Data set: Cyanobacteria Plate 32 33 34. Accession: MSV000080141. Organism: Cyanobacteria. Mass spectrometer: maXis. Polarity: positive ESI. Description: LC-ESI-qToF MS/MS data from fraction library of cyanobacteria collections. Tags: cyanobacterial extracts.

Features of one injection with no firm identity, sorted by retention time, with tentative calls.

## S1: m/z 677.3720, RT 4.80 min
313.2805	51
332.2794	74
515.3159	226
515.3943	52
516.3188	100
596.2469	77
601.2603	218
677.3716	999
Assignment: Best ion formula, uncertain: C31H58NaO14+.

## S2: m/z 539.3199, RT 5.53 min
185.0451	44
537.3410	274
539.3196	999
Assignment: Best ion formula, uncertain: C27H48NaO9+. Another ion of the same compound would help confirm this.

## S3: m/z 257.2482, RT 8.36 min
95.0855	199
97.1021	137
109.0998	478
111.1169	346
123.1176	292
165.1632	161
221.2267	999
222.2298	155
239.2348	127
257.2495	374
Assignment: Best ion formula, uncertain: C16H33O2+. Another ion of the same compound would help confirm this.
Peak assignments: m/z 257.2495 C16H33O2+ (precursor); m/z 221.2267 C16H29+; m/z 123.1176 C9H15+; m/z 111.1169 C8H15+; m/z 97.1021 C7H13+; m/z 95.0855 C7H11+
